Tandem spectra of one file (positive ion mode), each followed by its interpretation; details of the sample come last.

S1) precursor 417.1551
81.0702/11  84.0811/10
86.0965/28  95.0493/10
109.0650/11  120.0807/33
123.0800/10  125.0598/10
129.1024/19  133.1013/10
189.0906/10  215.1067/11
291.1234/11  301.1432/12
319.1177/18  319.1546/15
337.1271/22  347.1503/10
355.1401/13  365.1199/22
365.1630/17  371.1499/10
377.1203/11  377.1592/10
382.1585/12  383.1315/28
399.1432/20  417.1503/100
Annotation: Small ions: 133.1013 C10H13+, 129.1024 C6H13N2O+, 125.0598 C7H9O2+, 120.0807 C8H10N+, 109.0650 C7H9O+, 95.0493 C6H7O+, 86.0965 C5H12N+, 84.0811 C5H10N+, 81.0702 C6H9+. Commonly read as 120.0807 (phenylalanine immonium), 86.0965 (leucine or isoleucine immonium), 84.0811 (lysine or pipecolate immonium), though other structures fit. No formula scored well. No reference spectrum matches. Elutes at 284 s.

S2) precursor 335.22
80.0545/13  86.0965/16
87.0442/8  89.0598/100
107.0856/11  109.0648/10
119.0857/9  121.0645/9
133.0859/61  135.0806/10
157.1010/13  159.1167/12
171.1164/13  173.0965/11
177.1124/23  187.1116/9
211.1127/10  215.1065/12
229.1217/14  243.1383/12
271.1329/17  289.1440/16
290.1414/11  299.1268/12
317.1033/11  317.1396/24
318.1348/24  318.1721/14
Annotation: Small ions: 171.1164 C13H15+, 159.1167 C12H15+, 157.1010 C12H13+, 135.0806 C9H11O+, 133.0859 C6H13O3+, 119.0857 C9H11+, 109.0648 C7H9O+, 107.0856 C8H11+, 89.0598 C4H9O2+, 87.0442 C4H7O2+, 86.0965 C5H12N+. Commonly read as 133.0859 (polyethylene glycol unit), 89.0598 (polyethylene glycol unit), 86.0965 (leucine or isoleucine immonium), though other structures fit. No formula scored well. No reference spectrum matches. Elutes at 284 s.

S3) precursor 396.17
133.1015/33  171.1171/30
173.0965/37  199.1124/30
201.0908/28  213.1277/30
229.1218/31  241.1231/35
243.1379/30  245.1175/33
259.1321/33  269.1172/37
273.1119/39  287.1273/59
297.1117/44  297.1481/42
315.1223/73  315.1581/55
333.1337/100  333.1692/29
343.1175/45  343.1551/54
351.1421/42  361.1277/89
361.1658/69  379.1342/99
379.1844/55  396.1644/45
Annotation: Reads as calcium adduct ion (CaC18H30NO6+). Estimated probability 0.55. Elutes at 285 s.

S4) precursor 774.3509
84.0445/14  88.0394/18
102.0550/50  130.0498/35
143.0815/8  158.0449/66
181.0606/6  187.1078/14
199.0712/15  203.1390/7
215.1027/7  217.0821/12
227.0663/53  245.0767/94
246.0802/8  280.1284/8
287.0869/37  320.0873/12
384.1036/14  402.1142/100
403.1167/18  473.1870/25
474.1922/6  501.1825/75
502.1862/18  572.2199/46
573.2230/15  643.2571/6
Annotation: Small ions: 158.0449 C6H8NO4+, 143.0815 C6H11N2O2+, 130.0498 C5H8NO3+, 102.0550 C4H8NO2+, 88.0394 C3H6NO2+, 84.0445 C4H6NO+. No formula scored well. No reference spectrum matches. Elutes at 286 s.

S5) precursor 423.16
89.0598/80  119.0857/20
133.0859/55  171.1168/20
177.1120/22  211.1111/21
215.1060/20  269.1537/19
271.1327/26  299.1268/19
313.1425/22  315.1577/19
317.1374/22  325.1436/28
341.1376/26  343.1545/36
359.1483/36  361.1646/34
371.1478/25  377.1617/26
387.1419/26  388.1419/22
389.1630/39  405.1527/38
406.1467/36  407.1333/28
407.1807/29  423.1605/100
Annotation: Small ions: 171.1168 C13H15+, 133.0859 C6H13O3+, 119.0857 C9H11+, 89.0598 C4H9O2+. Commonly read as 133.0859 (polyethylene glycol unit), 89.0598 (polyethylene glycol unit), though other structures fit. No formula scored well. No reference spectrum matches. Elutes at 287 s.

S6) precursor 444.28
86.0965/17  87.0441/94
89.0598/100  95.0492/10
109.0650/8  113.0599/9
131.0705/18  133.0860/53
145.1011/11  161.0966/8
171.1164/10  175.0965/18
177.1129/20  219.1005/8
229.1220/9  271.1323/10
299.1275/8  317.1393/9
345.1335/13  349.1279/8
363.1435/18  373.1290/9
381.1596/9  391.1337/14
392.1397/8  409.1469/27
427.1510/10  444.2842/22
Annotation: Small ions: 171.1164 C13H15+, 145.1011 C11H13+, 133.0860 C6H13O3+, 131.0705 C6H11O3+, 113.0599 C6H9O2+, 109.0650 C7H9O+, 95.0492 C6H7O+, 89.0598 C4H9O2+, 87.0441 C4H7O2+, 86.0965 C5H12N+. Commonly read as 133.0860 (polyethylene glycol unit), 89.0598 (polyethylene glycol unit), 86.0965 (leucine or isoleucine immonium), though other structures fit. No formula scored well. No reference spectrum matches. Elutes at 287 s.

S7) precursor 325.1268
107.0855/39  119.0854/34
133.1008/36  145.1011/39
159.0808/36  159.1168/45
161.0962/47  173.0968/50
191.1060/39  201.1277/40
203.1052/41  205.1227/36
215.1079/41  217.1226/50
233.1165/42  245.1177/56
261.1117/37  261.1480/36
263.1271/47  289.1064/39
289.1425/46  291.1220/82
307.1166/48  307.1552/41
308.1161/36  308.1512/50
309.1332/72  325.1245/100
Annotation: Reads as calcium adduct ion (CaC13H26O5Na+). Estimated probability 0.65. Elutes at 291 s.

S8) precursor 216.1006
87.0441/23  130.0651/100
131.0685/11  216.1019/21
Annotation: Small ions: 130.0651 C9H8N+, 87.0441 C4H7O2+. Commonly read as 130.0651 (indole methylene), though other structures fit. No formula scored well. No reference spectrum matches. Elutes at 291 s.

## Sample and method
Source given for the study: environmental samples
Acquired on: Q Exactive
Preparation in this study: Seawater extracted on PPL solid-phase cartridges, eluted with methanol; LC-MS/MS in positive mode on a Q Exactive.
Sample: material: seawater dissolved organic matter; extract: PPL solid-phase extraction; method: positive mode
Study: Marine DOM Hawaii K-Bay Survey
